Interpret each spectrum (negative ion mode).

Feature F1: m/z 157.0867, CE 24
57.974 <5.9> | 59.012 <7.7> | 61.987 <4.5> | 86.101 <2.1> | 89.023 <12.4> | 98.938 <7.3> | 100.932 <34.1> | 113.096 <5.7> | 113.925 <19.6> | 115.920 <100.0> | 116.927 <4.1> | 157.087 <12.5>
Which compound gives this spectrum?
Not annotated. The spectrum may be mixed. Eluted at 14.5 min.

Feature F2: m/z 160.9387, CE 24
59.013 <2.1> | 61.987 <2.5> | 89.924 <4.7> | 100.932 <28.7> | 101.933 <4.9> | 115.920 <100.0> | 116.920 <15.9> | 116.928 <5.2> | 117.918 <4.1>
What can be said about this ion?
Likely inorganic or metal-containing ion. Estimated probability 0.80. The spectrum may be mixed. Eluted at 14.5 min.

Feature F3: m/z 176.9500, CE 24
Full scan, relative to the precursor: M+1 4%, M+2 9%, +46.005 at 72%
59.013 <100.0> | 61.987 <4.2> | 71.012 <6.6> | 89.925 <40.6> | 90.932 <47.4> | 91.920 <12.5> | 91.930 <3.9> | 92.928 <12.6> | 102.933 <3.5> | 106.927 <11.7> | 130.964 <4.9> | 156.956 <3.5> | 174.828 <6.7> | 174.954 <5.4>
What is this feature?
Likely inorganic or metal-containing ion. Estimated probability 0.80. Eluted at 14.5 min.

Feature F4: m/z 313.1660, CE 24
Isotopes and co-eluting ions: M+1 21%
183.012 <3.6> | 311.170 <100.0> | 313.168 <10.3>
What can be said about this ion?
Tentative composition C17H27O3S-. The selected precursor is its M+2 isotope peak. Estimated probability 0.81. Eluted at 14.6 min.

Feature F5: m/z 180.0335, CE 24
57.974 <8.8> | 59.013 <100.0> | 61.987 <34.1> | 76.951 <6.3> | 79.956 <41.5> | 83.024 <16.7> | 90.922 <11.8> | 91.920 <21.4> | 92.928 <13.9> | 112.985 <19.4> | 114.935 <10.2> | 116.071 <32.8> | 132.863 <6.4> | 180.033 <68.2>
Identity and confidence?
Formula candidates: C5H10NO4S- (score 0.67, explains 50%). Assuming C5H10NO4S-: fragments: 116.071 C5H10NO2-, 59.013 C2H3O2-, 57.974 CNS-. Eluted at 14.6 min.

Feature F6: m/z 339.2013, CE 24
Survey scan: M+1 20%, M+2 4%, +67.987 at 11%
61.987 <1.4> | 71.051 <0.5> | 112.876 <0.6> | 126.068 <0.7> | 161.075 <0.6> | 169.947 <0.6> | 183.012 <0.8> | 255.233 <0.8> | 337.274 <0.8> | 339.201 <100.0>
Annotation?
Tentative composition C19H31O3S-. A better scan would help confirm this. Eluted at 14.9 min.

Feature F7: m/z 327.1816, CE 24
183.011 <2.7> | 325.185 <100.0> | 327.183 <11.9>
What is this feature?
Ion C18H29O3S-, likely [M-H]- of C18H30O3S; structure open. The selected precursor is its M+2 isotope peak. Estimated probability 0.77. The spectrum may be mixed. Eluted at 15.0 min.

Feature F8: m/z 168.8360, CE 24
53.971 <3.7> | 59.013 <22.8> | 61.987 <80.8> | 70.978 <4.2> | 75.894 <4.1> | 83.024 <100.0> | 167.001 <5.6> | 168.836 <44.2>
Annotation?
Not annotated. The spectrum may be mixed. Eluted at 15.1 min.

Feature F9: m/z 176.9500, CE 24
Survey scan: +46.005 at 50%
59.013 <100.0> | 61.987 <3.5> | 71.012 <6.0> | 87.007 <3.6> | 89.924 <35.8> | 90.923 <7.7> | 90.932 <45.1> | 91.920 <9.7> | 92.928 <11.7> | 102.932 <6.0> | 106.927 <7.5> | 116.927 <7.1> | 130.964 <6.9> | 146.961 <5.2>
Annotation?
Likely inorganic or metal-containing ion. Estimated probability 0.80. Eluted at 15.1 min.

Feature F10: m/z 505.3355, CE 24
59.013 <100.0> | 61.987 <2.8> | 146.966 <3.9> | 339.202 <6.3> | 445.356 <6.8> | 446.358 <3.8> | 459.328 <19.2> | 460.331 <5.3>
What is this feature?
Formula candidates: C27H45N4O5- (score 0.10, explains 80%). The spectrum may be mixed. Eluted at 15.1 min.

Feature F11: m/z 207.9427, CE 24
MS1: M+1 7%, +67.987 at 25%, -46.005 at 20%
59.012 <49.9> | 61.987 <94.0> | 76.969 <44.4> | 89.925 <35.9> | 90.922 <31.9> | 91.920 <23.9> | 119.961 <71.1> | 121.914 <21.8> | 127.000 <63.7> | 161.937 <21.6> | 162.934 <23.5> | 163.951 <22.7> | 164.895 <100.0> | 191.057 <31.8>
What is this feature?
Likely inorganic or metal-containing ion. Estimated probability 0.80. Eluted at 15.1 min.

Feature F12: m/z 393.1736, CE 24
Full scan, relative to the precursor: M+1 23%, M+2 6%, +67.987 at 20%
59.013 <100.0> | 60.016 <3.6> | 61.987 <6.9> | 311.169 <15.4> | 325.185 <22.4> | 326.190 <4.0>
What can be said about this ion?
Formula candidates: C21H29O5S- (score 0.59, explains 74%); C17H29O10- (score 0.16, explains 67%); C21H26FO6- (score 0.12, explains 74%). Top candidate: [M-H]- of C21H30O5S. Assuming C21H29O5S-: assigned ions: 311.169 C17H27O3S-, 59.013 C2H3O2-. Eluted at 15.2 min.

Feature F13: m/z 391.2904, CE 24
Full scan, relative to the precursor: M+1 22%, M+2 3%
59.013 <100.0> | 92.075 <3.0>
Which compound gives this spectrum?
Formula candidates: C21H43O4S- (score 0.20, explains 62%). Eluted at 15.2 min.

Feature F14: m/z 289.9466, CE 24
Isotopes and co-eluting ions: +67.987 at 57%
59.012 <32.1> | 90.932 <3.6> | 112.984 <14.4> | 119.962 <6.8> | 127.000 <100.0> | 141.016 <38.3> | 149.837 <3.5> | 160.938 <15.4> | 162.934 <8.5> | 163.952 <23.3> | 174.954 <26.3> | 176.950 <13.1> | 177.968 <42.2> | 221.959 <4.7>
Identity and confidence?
Likely inorganic or metal-containing ion. Estimated probability 0.65. Eluted at 15.3 min.

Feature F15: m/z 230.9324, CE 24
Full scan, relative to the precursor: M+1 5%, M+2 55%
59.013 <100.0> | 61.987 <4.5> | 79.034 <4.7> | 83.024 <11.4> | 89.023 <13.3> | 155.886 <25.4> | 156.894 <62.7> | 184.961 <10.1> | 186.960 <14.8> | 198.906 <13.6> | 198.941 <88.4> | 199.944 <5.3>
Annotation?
Likely inorganic or metal-containing ion. Estimated probability 0.65. Eluted at 15.3 min.

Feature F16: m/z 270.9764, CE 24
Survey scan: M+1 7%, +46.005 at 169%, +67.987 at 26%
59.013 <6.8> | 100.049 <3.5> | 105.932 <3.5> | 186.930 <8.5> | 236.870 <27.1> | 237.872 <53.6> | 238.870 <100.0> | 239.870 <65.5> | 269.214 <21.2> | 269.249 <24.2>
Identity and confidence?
Likely inorganic or metal-containing ion. Estimated probability 0.80. Eluted at 15.3 min.

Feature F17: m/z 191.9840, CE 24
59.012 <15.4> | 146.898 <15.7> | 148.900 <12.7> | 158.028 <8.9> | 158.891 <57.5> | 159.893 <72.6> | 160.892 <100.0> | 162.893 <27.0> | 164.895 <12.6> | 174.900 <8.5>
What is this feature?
Likely inorganic or metal-containing ion. Estimated probability 0.65. The spectrum may be mixed. Eluted at 15.3 min.

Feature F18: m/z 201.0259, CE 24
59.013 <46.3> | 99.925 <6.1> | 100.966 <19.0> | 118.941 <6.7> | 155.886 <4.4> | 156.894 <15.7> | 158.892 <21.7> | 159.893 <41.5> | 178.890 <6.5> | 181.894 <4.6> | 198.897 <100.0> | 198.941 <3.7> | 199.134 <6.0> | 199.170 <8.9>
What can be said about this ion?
Likely inorganic or metal-containing ion. Estimated probability 0.80. The spectrum may be mixed. Eluted at 15.3 min.

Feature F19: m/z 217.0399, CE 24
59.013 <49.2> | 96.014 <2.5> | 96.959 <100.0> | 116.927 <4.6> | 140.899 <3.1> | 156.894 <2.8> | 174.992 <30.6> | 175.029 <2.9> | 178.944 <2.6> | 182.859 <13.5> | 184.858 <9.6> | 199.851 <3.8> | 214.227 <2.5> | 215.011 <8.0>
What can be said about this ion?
Mass differences fit C3H6 to 174.992. The spectrum may be mixed. Eluted at 15.3 min.

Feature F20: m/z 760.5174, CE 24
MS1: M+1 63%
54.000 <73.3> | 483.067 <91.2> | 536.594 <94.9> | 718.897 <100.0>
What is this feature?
Tentative composition C40H75NO10P-. A better scan would help confirm this. Much of the strong signal is not assigned to this ion. Eluted at 15.4 min.

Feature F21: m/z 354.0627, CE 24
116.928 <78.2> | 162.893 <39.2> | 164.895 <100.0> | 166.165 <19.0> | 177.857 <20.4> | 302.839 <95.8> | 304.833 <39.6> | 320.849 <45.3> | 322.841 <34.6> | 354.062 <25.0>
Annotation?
Likely inorganic or metal-containing ion. Estimated probability 0.65. The spectrum may be mixed. Eluted at 15.4 min.

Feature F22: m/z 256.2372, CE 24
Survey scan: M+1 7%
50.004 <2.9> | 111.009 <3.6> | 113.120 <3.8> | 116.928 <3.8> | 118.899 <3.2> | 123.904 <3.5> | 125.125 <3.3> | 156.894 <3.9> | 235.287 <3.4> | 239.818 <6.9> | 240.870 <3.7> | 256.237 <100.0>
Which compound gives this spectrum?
Tentative composition C16H31O2-. The selected precursor is its M+1 isotope peak. Eluted at 15.5 min.

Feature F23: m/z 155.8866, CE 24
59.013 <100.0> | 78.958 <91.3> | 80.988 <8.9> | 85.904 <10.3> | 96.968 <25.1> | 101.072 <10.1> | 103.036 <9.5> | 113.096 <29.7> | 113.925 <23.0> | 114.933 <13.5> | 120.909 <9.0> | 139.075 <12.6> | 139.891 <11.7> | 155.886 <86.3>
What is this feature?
Unassigned. Eluted at 15.5 min.

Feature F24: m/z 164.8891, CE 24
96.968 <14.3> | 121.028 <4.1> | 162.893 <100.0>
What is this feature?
Likely inorganic or metal-containing ion. Estimated probability 0.80. The spectrum may be mixed. Eluted at 15.5 min.

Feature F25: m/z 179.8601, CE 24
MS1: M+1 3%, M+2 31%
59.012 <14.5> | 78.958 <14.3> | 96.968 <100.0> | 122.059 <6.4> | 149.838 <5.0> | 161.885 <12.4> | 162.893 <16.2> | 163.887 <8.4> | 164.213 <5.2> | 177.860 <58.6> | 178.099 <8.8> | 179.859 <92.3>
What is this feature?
Likely inorganic or metal-containing ion. Estimated probability 0.80. Eluted at 15.6 min.

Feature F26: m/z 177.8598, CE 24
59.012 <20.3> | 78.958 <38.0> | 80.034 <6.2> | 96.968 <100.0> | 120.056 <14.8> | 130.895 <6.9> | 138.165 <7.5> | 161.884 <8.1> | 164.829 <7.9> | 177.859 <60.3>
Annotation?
Likely inorganic or metal-containing ion. Estimated probability 0.80. The spectrum may be mixed. Eluted at 16.0 min.

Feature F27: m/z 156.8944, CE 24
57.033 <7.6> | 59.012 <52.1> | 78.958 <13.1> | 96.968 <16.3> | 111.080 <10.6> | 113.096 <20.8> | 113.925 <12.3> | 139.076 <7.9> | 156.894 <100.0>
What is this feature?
Unassigned. The spectrum may be mixed. Eluted at 16.3 min.

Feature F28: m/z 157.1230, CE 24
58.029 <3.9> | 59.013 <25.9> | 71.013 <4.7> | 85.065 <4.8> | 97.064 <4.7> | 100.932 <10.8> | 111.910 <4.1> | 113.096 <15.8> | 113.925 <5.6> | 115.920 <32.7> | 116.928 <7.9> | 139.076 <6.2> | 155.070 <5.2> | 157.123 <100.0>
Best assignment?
Tentative composition C9H17O2-. A better scan would help confirm this. The spectrum may be mixed. Eluted at 16.4 min.

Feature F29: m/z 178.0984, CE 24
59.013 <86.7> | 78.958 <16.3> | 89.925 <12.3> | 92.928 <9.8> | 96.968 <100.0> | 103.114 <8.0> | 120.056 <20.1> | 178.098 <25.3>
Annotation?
Not annotated. The spectrum may be mixed. Eluted at 16.5 min.

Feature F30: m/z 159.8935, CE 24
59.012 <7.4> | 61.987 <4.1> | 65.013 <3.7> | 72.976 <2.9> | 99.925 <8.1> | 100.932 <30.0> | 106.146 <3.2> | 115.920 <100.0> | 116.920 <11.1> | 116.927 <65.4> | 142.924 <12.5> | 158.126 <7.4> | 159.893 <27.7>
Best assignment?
Likely inorganic or metal-containing ion. Estimated probability 0.80. The spectrum may be mixed. Eluted at 16.5 min.

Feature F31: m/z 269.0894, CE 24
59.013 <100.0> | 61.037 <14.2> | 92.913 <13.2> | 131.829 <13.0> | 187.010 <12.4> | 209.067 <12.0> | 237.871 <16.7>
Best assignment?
Formula candidates: C10H13N4O5- (score 0.23, explains 53%); C9H17O9- (score 0.09, explains 53%). The spectrum may be mixed. Eluted at 16.6 min.

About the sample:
Organism or sample type: Homo sapiens
Acquired on: Thermo Q Exactive Orbitrap
Genotype: IFITM3 overexpression
Material: cultured cells
Strain: K562
Run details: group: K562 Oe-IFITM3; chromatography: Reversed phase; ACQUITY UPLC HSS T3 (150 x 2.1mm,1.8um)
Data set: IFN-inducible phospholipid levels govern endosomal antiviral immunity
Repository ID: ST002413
